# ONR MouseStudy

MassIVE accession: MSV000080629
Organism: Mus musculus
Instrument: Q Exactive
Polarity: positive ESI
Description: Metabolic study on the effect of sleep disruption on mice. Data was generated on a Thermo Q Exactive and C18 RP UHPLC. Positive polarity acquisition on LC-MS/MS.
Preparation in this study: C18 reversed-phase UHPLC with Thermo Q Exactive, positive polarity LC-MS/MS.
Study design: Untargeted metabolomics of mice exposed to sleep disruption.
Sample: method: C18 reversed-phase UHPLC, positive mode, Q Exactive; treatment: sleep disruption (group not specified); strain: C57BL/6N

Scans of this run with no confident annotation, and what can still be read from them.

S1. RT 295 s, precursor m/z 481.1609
481.162 = 100 (C28H26NaO6+ (precursor)),
375.121 = 24,
167.034 = 24 (C8H7O4+),
107.049 = 8 (C7H7O+),
91.054 = 8 (C7H7+),
207.065 = 7 (C11H11O4+),
376.124 = 6,
105.034 = 4 (C7H5O+),
95.086 = 3 (C7H11+),
121.101 = 3 (C9H13+),
387.121 = 3,
109.101 = 3 (C8H13+),
268.071 = 3,
81.070 = 3 (C6H9+),
67.055 = 3 (C5H7+),
269.078 = 3 (C14H14NaO4+),
449.135 = 3 (C27H22NaO5+ loss of CH4O),
193.050 = 3 (C10H9O4+),
93.070 = 2 (C7H9+),
125.096 = 2 (C8H13O+),
57.034 = 1 (C3H5O+),
168.038 = 1,
105.070 = 1 (C8H9+),
129.031 = 1 (C7H6NaO+),
147.044 = 1,
83.086 = 1 (C6H11+),
107.086 = 1 (C8H11+),
69.070 = 1 (C5H9+)
Result: Best ion formula, uncertain: C28H26NaO6+. Another ion of the same compound would help confirm this.

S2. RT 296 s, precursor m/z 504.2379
287.127 = 100 (C17H19O4+),
107.049 = 69 (C7H7O+),
213.091 = 55 (C14H13O2+),
275.128 = 21 (C16H19O4+),
288.131 = 18,
119.049 = 18 (C8H7O+),
393.170 = 14 (C24H25O5+),
321.112 = 10 (C20H17O4+),
381.170 = 9 (C23H25O5+),
214.094 = 8,
193.086 = 7 (C11H13O3+),
227.070 = 7 (C14H11O3+),
165.055 = 6 (C9H9O3+),
133.065 = 6 (C9H9O+),
153.055 = 5 (C8H9O3+),
108.052 = 5,
259.096 = 4 (C15H15O4+),
394.173 = 4,
276.131 = 3,
147.080 = 3,
299.127 = 3,
167.070 = 3,
149.060 = 3,
137.060 = 2,
322.116 = 2
Result: Best ion formula, uncertain: C30H34NO6+.

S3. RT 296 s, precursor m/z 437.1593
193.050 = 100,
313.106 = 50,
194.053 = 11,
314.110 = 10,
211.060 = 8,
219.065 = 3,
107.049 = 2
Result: Tentative formulas, best first: C17H29N2O9S+, score 0.10. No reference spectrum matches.

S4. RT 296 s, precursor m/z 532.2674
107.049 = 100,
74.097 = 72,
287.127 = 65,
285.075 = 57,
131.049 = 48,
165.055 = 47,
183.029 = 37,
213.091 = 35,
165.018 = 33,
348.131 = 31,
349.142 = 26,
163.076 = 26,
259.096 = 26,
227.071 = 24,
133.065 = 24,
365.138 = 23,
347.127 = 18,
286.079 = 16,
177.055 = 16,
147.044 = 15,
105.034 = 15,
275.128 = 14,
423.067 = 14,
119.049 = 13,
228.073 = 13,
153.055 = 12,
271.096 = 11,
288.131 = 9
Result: By mass alone: 74.097 C4H12N+. Tentative formulas, best first: C25H43NO9P+, score 0.29; C32H38NO6+, score 0.20. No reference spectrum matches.

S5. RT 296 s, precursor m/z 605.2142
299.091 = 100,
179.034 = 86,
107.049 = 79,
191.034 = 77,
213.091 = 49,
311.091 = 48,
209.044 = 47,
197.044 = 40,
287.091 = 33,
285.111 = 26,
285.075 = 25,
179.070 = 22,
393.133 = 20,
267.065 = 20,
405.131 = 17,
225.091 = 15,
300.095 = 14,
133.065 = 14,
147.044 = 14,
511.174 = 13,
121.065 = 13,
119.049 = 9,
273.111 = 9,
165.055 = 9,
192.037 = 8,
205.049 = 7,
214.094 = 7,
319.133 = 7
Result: Tentative formulas, best first: C30H38O11P+, score 0.11. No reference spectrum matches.

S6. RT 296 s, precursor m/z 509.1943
509.195 = 100 (C30H30NaO6+ (precursor)),
107.049 = 62 (C7H7O+),
125.023 = 41 (C6H5O3+),
105.034 = 21 (C7H5O+),
403.153 = 11,
385.143 = 10,
415.155 = 7 (C26H23O5+ loss of C4H7NaO),
121.028 = 5 (C7H5O2+),
280.074 = 5,
357.114 = 4 (C23H17O4+),
91.054 = 3 (C7H7+),
404.156 = 3,
279.101 = 3,
268.073 = 3,
386.147 = 2,
97.029 = 2,
295.059 = 2,
247.060 = 2,
374.114 = 2,
135.044 = 2,
213.055 = 2,
143.034 = 2,
383.128 = 2,
281.078 = 2,
384.136 = 2,
416.157 = 1,
295.096 = 1,
447.349 = 1
Result: Best ion formula, uncertain: C30H30NaO6+. Another ion of the same compound would help confirm this.

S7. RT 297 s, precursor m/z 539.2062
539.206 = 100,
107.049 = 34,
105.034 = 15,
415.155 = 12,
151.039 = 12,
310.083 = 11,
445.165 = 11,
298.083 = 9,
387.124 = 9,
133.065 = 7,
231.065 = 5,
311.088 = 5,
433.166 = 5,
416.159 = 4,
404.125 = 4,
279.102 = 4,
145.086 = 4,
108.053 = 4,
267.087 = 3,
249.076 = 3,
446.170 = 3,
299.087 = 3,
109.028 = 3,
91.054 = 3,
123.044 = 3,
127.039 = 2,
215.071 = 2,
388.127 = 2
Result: By mass alone: 91.054 C7H7+. No formula scored well. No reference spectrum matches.

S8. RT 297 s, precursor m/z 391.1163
195.029 = 100 (C9H7O5+),
297.075 = 52 (C17H13O5+ loss of C6H6O),
177.018 = 32 (C9H5O4+),
271.060 = 28 (C15H11O5+),
107.049 = 21 (C7H7O+),
149.023 = 20 (C8H5O3+),
121.065 = 18 (C8H9O+),
391.118 = 15 (C23H19O6+ (precursor)),
253.049 = 11 (C15H9O4+),
289.070 = 10 (C15H13O6+),
298.078 = 9,
196.032 = 9,
109.029 = 6 (C6H5O2+),
95.049 = 5 (C6H7O+),
272.063 = 4,
285.075 = 4 (C16H13O5+),
203.034 = 4 (C11H7O4+),
71.086 = 4,
165.018 = 3,
132.066 = 3,
178.021 = 3,
183.028 = 3,
57.070 = 2,
167.034 = 2
Result: Best ion formula, uncertain: C23H19O6+.

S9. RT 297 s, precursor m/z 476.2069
165.055 = 100 (C9H9O3+),
259.096 = 88 (C15H15O4+),
213.091 = 68 (C14H13O2+),
153.055 = 57 (C8H9O3+),
107.049 = 48 (C7H7O+),
119.049 = 25 (C8H7O+),
365.139 = 17 (C22H21O5+),
247.096 = 15 (C14H15O4+),
260.100 = 14,
353.139 = 12 (C21H21O5+),
225.091 = 11 (C15H13O2+),
214.094 = 10,
177.055 = 9 (C10H9O3+),
166.058 = 9,
271.096 = 9 (C16H15O4+),
319.133 = 7 (C21H19O3+),
154.058 = 5,
366.142 = 4,
137.060 = 3,
108.052 = 3,
354.142 = 3
Result: Best ion formula, uncertain: C28H30NO6+.

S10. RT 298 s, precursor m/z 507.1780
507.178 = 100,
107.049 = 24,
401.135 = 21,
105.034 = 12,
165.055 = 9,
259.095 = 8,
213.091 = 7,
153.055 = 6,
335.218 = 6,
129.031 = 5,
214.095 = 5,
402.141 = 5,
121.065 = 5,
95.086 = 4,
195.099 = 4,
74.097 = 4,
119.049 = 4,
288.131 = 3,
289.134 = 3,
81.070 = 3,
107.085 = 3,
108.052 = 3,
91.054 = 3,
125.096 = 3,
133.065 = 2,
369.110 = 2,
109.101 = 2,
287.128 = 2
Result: By mass alone: 109.101 C8H13+, 107.085 C8H11+, 95.086 C7H11+, 91.054 C7H7+, 81.070 C6H9+, 74.097 C4H12N+. No formula scored well. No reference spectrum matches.

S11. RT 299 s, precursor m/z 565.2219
227.070 = 100 (C14H11O3+),
213.091 = 61 (C14H13O2+),
107.049 = 61 (C7H7O+),
165.055 = 59 (C9H9O3+),
259.096 = 45 (C15H15O4+),
153.055 = 36 (C8H9O3+),
321.112 = 35 (C20H17O4+),
427.154 = 22 (C27H23O5+),
225.091 = 16 (C15H13O2+),
333.112 = 14 (C21H17O4+),
119.049 = 13 (C8H7O+),
228.074 = 13,
353.138 = 10 (C21H21O5+),
319.096 = 10 (C20H15O4+),
319.133 = 8 (C21H19O3+),
214.094 = 8,
215.070 = 8 (C13H11O3+),
247.096 = 8 (C14H15O4+),
322.116 = 7,
213.058 = 7,
225.056 = 7 (C14H9O3+),
428.157 = 6,
260.100 = 6,
365.138 = 5 (C22H21O5+),
409.144 = 5 (C27H21O4+),
166.058 = 5,
108.053 = 4,
271.096 = 3
Result: Best ion formula, uncertain: C35H33O7+.

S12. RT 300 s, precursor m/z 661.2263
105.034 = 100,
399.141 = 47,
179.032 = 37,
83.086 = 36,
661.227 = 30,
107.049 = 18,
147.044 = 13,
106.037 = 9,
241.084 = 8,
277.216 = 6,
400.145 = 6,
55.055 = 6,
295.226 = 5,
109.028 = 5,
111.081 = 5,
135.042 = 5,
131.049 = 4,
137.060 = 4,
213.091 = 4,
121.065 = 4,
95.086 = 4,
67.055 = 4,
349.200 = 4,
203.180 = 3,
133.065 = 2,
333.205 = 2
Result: By mass alone: 83.086 C6H11+, 55.055 C4H7+. No formula scored well. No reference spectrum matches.

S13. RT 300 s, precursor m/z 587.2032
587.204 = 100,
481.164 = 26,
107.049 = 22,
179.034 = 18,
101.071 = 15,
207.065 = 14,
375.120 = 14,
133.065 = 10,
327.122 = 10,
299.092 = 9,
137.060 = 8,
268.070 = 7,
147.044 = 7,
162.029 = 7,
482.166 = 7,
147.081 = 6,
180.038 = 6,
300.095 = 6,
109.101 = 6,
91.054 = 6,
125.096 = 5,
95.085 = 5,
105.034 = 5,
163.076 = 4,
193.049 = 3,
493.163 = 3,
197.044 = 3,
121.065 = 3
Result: By mass alone: 109.101 C8H13+, 101.071 C4H9N2O+, 95.085 C7H11+, 91.054 C7H7+. Tentative formulas, best first: C32H31N2O9+, score 0.13. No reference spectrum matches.

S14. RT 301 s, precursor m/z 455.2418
107.049 = 100 (C7H7O+),
349.143 = 66,
173.060 = 62 (C11H9O2+),
455.240 = 49 (C27H35O6+ (precursor)),
145.065 = 47 (C10H9O+),
133.065 = 45 (C9H9O+),
349.198 = 45,
265.122 = 40 (C18H17O2+),
350.147 = 17,
227.070 = 16 (C14H11O3+),
333.203 = 12,
135.080 = 10 (C9H11O+),
350.201 = 9,
175.039 = 9 (C10H7O3+),
437.176 = 8,
174.063 = 8,
266.125 = 8,
108.053 = 7,
215.069 = 6 (C13H11O3+),
255.101 = 6 (C16H15O3+),
211.076 = 6 (C14H11O2+),
347.128 = 5,
140.068 = 5,
146.068 = 4,
134.068 = 4,
361.144 = 4,
147.080 = 3,
171.080 = 3
Result: Best ion formula, uncertain: C27H35O6+.

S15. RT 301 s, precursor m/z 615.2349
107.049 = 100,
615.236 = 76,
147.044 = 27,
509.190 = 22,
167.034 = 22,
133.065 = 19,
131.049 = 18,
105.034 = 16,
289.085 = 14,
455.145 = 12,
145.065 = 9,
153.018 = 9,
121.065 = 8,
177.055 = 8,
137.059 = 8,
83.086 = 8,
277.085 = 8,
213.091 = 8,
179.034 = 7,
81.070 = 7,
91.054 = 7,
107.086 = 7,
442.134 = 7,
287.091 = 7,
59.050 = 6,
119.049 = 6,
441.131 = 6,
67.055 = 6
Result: By mass alone: 107.086 C8H11+, 91.054 C7H7+, 83.086 C6H11+, 81.070 C6H9+, 67.055 C5H7+, 59.050 C3H7O+. No formula scored well. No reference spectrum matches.

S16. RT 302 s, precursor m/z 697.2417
285.075 = 100 (C16H13O5+),
195.029 = 84 (C9H7O5+),
297.075 = 80 (C17H13O5+),
107.049 = 73 (C7H7O+),
213.091 = 54 (C14H13O2+),
391.117 = 54 (C23H19O6+),
165.018 = 43 (C8H5O4+),
147.044 = 42,
121.065 = 39 (C8H9O+),
183.029 = 37 (C8H7O5+),
271.060 = 32 (C15H11O5+),
379.117 = 24 (C22H19O6+),
177.018 = 20 (C9H5O4+),
273.075 = 17 (C15H13O5+),
392.120 = 15,
485.159 = 15 (C29H25O7+),
225.091 = 14 (C15H13O2+),
286.080 = 14,
298.079 = 13,
497.157 = 12 (C30H25O7+),
133.065 = 11 (C9H9O+),
105.033 = 10 (C7H5O+),
91.054 = 8 (C7H7+),
319.133 = 8 (C21H19O3+),
289.070 = 7 (C15H13O6+),
95.049 = 4 (C6H7O+),
214.094 = 4,
179.034 = 4 (C9H7O4+)
Result: C43H37O9+; most likely C43H36O9 as [M+H]+. No structure assigned.

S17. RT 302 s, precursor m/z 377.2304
377.231 = 100 (C22H33O5+ (precursor)),
105.034 = 82 (C7H5O+),
171.029 = 22 (C7H7O5+),
107.049 = 18 (C7H7O+),
153.018 = 18 (C7H5O4+),
95.085 = 10 (C7H11+),
109.101 = 9 (C8H13+),
81.070 = 8 (C6H9+),
91.054 = 8 (C7H7+),
173.117 = 8 (C9H17O3+),
119.086 = 7 (C9H11+),
83.086 = 7 (C6H11+),
345.203 = 6,
67.055 = 5 (C5H7+),
71.050 = 5 (C4H7O+),
121.101 = 5 (C9H13+),
106.037 = 5,
225.091 = 4,
249.146 = 3,
93.070 = 3,
69.070 = 3,
123.117 = 3,
147.117 = 3,
107.085 = 3,
95.049 = 3,
240.038 = 2,
105.070 = 2,
133.101 = 2
Result: C22H33O5+; most likely C22H32O5 as [M+H]+. No structure assigned.

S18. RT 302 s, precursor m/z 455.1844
107.049 = 100 (C7H7O+),
349.144 = 70 (C22H21O4+),
145.065 = 51 (C10H9O+),
265.122 = 49 (C18H17O2+),
133.065 = 48 (C9H9O+),
350.147 = 18,
227.070 = 18 (C14H11O3+),
173.060 = 15 (C11H9O2+),
135.080 = 13 (C9H11O+),
455.184 = 13 (C29H27O5+ (precursor)),
437.175 = 12 (C29H25O4+ loss of H2O),
266.125 = 9,
175.039 = 8 (C10H7O3+),
349.197 = 8 (C27H25+),
255.101 = 8 (C16H15O3+),
211.075 = 7 (C14H11O2+),
108.052 = 7,
333.204 = 5,
347.128 = 5 (C22H19O4+),
331.132 = 5 (C22H19O3+),
438.178 = 5,
146.068 = 5,
147.080 = 4 (C10H11O+),
215.070 = 4 (C13H11O3+),
237.091 = 4,
171.081 = 4,
303.101 = 3,
134.068 = 3
Result: Best ion formula, uncertain: C29H27O5+.

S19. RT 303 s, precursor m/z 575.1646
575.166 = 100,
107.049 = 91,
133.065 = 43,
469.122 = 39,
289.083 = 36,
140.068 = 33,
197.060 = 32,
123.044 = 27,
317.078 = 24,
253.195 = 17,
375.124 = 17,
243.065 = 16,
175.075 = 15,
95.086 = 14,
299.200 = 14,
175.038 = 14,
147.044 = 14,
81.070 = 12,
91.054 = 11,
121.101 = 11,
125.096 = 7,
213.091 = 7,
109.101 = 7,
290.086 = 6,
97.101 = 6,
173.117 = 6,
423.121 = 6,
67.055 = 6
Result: By mass alone: 121.101 C9H13+, 109.101 C8H13+, 97.101 C7H13+, 95.086 C7H11+, 91.054 C7H7+, 81.070 C6H9+, 67.055 C5H7+. No formula scored well. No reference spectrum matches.
